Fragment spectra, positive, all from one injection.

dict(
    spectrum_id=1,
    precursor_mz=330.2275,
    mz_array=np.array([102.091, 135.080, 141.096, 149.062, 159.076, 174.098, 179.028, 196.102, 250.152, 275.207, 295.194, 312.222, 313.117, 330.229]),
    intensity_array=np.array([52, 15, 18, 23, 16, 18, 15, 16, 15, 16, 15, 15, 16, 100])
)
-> Tentative composition C17H32NO5+. A better scan would help confirm this. Some main peaks are unassigned, so the spectrum may be mixed. RT = 157 s

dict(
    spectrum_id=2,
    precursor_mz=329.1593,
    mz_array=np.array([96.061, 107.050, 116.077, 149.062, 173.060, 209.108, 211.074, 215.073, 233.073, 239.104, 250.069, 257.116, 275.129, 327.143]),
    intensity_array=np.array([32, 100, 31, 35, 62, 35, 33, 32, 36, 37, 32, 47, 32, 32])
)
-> Tentative composition C16H25O7+. A better scan would help confirm this. Some main peaks are unassigned, so the spectrum may be mixed. RT = 155 s

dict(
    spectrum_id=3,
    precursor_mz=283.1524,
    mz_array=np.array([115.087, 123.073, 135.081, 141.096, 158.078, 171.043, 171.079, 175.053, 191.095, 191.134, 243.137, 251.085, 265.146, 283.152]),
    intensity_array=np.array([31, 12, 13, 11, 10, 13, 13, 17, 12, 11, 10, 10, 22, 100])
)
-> Tentative composition C15H23O5+. A better scan would help confirm this. RT = 153 s

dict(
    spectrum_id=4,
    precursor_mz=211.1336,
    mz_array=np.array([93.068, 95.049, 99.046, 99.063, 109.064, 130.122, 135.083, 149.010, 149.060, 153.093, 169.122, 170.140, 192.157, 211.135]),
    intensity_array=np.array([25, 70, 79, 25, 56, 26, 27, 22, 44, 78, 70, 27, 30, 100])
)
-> C12H19O3+; most likely C12H18O3 as [M+H]+. No structure assigned. RT = 141 s.
Peak assignments: 211.135 precursor | 169.122 C10H17O2+ (loss of C2H2O) | 153.093 C9H13O2+ (loss of C3H6O) | 149.060 C9H9O2+ (loss of C3H10O) | 109.064 C7H9O+ (loss of C5H10O2) | 99.046 C5H7O2+ (loss of C7H12O) | 95.049 C6H7O+ (loss of C6H12O2) | 93.068 C7H9+ (loss of C5H10O3)

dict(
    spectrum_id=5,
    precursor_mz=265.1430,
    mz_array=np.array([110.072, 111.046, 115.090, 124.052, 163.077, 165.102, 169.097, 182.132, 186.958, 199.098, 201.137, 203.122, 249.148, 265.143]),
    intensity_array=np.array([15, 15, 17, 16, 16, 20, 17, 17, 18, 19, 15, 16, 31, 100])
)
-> Tentative composition C15H21O4+. RT = 153 s

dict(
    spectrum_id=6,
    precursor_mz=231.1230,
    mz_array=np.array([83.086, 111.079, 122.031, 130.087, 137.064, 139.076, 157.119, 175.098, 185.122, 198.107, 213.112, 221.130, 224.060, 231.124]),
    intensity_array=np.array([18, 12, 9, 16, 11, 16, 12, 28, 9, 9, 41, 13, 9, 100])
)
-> Tentative composition C11H19O5+. RT = 158 s

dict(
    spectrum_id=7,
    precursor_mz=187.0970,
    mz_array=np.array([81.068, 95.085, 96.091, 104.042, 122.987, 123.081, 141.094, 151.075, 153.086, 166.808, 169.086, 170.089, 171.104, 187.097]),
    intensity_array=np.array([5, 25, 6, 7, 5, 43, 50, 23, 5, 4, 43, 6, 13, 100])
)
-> C9H15O4+; most likely C9H14O4 as [M+H]+. No structure assigned. RT = 145 s.
Peak assignments: 187.097 precursor | 169.086 C9H13O3+ (loss of H2O) | 151.075 C9H11O2+ (loss of 2 H2O) | 123.081 C8H11O+ (loss of CH2O2 + H2O) | 95.085 C7H11+ (loss of C2H4O4) | 81.068 C6H9+ (loss of C3H6O4)

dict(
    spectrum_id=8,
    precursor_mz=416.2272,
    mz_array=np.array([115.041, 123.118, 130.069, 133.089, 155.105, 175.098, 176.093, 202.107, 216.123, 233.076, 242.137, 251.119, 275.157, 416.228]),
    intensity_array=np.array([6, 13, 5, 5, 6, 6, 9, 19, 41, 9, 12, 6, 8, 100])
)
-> C20H34NO8+; most likely C20H33NO8 as [M+H]+. No structure assigned. A better scan would help confirm this. RT = 154 s.
Peak assignments: 416.228 precursor | 242.137 C12H20NO4+ (loss of C8H14O4) | 216.123 C10H18NO4+ | 202.107 C9H16NO4+ | 176.093 C7H14NO4+ | 175.098 C8H15O4+ | 123.118 C9H15+
Ranked candidates for C20H33NO8 [M+H]+: COC(=O)CCC(=O)OCCN1C(C)(C)CC(OC(=O)CCC(=O)O)CC1(C)C (in silico), p=0.16 | something else, p=0.84

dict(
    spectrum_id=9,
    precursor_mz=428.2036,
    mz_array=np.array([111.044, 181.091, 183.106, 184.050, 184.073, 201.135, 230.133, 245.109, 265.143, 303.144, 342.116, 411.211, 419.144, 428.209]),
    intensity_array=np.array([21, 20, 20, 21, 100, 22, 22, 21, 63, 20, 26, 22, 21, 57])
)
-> A weak lead: LPC 9:1;O2, C17H34NO9P, [M+H]+. A better scan would help confirm this. RT = 152 s.
Peak assignments: 428.209 precursor | 265.143 C15H21O4+ (loss of C2H14NO5P) | 184.073 C5H15NO4P+ | 111.044 C6H7O2+

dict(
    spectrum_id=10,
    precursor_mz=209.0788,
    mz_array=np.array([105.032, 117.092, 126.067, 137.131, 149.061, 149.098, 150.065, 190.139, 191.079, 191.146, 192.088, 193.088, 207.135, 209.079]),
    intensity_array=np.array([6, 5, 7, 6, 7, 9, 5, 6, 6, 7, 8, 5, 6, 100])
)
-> Tentative composition C9H14NaO4+. A better scan would help confirm this. RT = 146 s

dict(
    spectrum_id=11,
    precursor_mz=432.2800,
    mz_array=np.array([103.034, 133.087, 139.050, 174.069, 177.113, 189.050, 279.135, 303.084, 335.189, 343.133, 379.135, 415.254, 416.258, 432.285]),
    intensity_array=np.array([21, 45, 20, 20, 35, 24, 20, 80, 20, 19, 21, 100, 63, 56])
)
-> Composition C18H42NO10+; not identified further. A better scan would help confirm this. RT = 156 s

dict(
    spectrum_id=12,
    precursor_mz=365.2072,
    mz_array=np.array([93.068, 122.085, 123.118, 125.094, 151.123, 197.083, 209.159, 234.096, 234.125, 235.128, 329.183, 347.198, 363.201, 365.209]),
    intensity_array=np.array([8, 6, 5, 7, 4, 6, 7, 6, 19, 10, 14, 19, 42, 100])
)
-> Losses from the precursor: H2O to 347.198. Fragments with one fitting formula: 123.118 C9H15+. Formula: undetermined. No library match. RT = 159 s

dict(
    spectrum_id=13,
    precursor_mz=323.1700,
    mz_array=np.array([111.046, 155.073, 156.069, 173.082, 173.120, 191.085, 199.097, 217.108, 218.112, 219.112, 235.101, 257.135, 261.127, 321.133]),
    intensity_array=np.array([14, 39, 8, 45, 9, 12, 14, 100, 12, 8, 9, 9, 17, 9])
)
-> Tentative composition C14H27O8+. The call may need more than this one scan. RT = 161 s.
Peak assignments: 217.108 C10H17O5+ (loss of C4H10O3) | 173.082 C8H13O4+ (loss of C6H14O4) | 111.046 C6H7O2+
Ranked candidates for C14H26O8 [M+H]+: bis[2-(2-hydroxyethoxy)ethyl] hexanedioate, O=C(CCCCC(=O)OCCOCCO)OCCOCCO, p=0.33 | something else, p=0.67

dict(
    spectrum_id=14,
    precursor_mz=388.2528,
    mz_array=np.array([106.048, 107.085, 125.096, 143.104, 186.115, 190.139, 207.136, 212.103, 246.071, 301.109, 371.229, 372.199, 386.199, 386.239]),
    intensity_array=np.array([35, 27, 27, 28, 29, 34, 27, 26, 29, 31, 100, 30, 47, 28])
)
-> Composition C16H38NO9+; not identified further. A better scan would help confirm this. RT = 149 s

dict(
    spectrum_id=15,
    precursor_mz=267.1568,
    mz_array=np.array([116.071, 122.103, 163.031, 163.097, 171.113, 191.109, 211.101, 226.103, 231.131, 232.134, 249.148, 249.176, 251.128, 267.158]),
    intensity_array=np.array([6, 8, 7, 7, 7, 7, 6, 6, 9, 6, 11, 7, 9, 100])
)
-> Tentative composition C15H23O4+. A better scan would help confirm this. RT = 157 s

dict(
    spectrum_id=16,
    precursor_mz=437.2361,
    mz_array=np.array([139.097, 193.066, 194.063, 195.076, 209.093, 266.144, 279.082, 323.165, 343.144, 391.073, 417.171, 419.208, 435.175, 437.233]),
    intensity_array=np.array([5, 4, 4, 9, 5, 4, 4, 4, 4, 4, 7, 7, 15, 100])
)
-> Tentative composition C18H38NaO10+. Another ion of the same compound would help confirm this. RT = 156 s

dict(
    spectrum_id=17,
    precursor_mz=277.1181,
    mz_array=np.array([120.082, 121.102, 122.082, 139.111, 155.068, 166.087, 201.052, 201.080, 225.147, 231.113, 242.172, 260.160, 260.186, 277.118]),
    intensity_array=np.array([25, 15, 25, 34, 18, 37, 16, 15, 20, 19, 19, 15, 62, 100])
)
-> Tentative composition C14H17N2O4+. A better scan would help confirm this. RT = 156 s

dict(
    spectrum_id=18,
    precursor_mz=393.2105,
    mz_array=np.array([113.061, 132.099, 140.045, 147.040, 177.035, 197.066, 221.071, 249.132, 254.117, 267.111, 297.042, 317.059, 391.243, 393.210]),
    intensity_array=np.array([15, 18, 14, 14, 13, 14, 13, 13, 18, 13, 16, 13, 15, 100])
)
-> Composition C16H34NaO9+; not identified further. Another ion of the same compound would help confirm this. RT = 149 s

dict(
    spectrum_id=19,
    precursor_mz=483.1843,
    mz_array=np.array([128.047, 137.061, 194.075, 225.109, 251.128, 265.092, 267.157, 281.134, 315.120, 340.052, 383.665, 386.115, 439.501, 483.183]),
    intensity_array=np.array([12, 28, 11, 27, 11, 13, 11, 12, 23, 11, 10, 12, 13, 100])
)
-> Tentatively CC(CCc1ccc(O)cc1)OC1OC(COC2OCC(O)(CO)C2O)C(O)C(O)C1O or a related isomer (C21H32O11, [M+Na]+). Another ion of the same compound would help confirm this. RT = 156 s.
Peak assignments: 483.183 precursor | 281.134 C13H22NaO5+ | 225.109 C10H18NaO4+ | 137.061 C8H9O2+

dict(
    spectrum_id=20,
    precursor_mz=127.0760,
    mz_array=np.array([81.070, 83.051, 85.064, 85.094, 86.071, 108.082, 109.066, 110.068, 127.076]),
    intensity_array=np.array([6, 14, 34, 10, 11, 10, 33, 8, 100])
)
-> C7H11O2+; most likely C7H10O2 as [M+H]+. No structure assigned. RT = 150 s.
Peak assignments: 127.076 precursor | 109.066 C7H9O+ (loss of H2O) | 85.064 C5H9O+ (loss of C2H2O) | 81.070 C6H9+ (loss of CH2O2)
Ranked candidates for C7H10O2 [M+H]+: 5-methylhex-4-ene-2,3-dione, CC(=O)C(=O)C=C(C)C, p=0.46 | 3-methylhex-3-ene-2,5-dione, CC(=O)C=C(C)C(C)=O, p=0.12 | hept-3-ene-2,6-dione, CC(=O)C=CCC(C)=O, p=0.04 | something else, p=0.38

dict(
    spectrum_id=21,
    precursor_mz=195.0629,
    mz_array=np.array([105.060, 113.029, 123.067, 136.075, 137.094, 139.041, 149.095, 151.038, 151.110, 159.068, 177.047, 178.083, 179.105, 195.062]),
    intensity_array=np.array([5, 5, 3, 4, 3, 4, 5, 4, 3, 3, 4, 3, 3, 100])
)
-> Composition C8H12NaO4+; not identified further. Another ion of the same compound would help confirm this. RT = 150 s

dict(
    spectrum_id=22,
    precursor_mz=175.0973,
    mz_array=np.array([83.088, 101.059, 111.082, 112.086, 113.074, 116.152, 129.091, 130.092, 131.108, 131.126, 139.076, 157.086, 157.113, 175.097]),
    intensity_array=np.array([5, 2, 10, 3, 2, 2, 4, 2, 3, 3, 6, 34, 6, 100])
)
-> C8H15O4+; most likely C8H14O4 as [M+H]+. No structure assigned. RT = 160 s.
Peak assignments: 175.097 precursor | 157.086 C8H13O3+ (loss of H2O) | 139.076 C8H11O2+ (loss of 2 H2O) | 131.108 C7H15O2+ (loss of CO2) | 129.091 C7H13O2+ (loss of CH2O2) | 111.082 C7H11O+ (loss of CH2O2 + H2O) | 101.059 C5H9O2+ (loss of C3H6O2)

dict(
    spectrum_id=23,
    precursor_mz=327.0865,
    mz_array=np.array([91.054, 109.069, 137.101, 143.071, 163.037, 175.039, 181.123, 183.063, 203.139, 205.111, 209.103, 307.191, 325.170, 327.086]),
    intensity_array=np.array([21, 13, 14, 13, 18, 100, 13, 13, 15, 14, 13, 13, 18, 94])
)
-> Tentative composition C18H15O6+. RT = 160 s

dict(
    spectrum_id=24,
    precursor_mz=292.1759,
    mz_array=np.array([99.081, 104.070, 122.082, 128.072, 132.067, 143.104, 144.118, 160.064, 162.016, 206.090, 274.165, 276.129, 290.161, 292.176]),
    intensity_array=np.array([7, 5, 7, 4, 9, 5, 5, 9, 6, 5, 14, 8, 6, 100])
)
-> Losses from the precursor: H2O to 274.165. Fragments with one fitting formula: 104.070 C4H10NO2+. Formula: undetermined. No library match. RT = 156 s

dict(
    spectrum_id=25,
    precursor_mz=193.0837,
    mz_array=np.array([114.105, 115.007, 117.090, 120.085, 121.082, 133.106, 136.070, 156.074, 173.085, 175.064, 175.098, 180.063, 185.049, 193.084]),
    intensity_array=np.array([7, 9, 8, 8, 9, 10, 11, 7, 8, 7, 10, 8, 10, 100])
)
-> Tentative composition C9H14NaO3+. A better scan would help confirm this. RT = 148 s

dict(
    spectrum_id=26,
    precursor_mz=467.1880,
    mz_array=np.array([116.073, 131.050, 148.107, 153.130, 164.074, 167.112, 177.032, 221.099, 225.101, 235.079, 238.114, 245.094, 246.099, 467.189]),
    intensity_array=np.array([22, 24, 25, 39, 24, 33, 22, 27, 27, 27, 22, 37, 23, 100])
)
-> Tentative composition C21H32NaO10+. Another ion of the same compound would help confirm this. RT = 153 s

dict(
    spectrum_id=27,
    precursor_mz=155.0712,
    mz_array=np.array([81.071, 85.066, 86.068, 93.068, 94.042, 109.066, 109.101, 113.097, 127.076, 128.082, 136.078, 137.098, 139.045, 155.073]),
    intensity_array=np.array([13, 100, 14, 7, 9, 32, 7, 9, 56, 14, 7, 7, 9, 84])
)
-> Losses from the precursor: CO to 127.076, CH2O2 to 109.066, C2H2O3 to 81.071. Formula candidates: C8H11O3+ (52% of fragment height). If right, neutral C8H10O3, [M+H]+. If C8H11O3+: fragments: 127.076 C7H11O2+, 109.066 C7H9O+, 85.066 C5H9O+, 81.071 C6H9+. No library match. RT = 157 s

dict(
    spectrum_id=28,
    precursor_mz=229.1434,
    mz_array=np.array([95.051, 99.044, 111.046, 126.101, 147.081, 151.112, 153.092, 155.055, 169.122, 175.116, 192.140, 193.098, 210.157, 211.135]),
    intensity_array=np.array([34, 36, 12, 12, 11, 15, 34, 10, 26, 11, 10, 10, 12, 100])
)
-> Tentative composition C12H21O4+. RT = 143 s.
Peak assignments: 211.135 C12H19O3+ (loss of H2O) | 169.122 C10H17O2+ (loss of C2H4O2) | 153.092 C9H13O2+ (loss of C3H8O2) | 151.112 C10H15O+ (loss of C2H6O3) | 147.081 C10H11O+ (loss of C2H10O3) | 111.046 C6H7O2+ (loss of C6H14O2) | 99.044 C5H7O2+ (loss of C7H14O2) | 95.051 C6H7O+ (loss of C6H14O3)

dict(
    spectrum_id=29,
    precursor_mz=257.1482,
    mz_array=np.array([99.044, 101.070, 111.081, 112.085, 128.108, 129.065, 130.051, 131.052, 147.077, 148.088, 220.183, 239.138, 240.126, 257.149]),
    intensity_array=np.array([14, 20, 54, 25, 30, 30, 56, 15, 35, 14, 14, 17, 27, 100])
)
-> C12H21N2O4+; most likely C12H20N2O4 as [M+H]+. No structure assigned. RT = 158 s.
Peak assignments: 257.149 precursor | 240.126 C12H18NO4+ (loss of NH3) | 239.138 C12H19N2O3+ (loss of H2O) | 147.077 C5H11N2O3+ (loss of C7H10O) | 130.051 C5H8NO3+ (loss of C7H13NO) | 129.065 C5H9N2O2+ (loss of C7H12O2) | 128.108 C7H14NO+ (loss of C5H7NO3) | 111.081 C7H11O+ (loss of C5H10N2O3) | 101.070 C4H9N2O+ (loss of C8H12O3) | 99.044 C5H7O2+ (loss of C7H14N2O2)
Ranked candidates for C12H20N2O4 [M+H]+: N(2)-[(2E)-3-methylhex-2-enoyl]-glutamine, CCCC(C)=CC(=O)NC(CCC(N)=O)C(=O)O, p=0.11 | 5-amino-2-(hept-2-enoylamino)-5-oxopentanoic acid, CCCCC=CC(=O)NC(CCC(N)=O)C(=O)O (in silico), p=0.05 | something else, p=0.84

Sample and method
Source: Homo sapiens
Mass spectrometer: maXis
Sample: material: skin swab, armpit; time: Week 10; method: reverse phase C18, positive ESI, Maxis Impact II; clinical group: healthy
Dataset: Lululemon clothes study
Tags: clothes, beauty
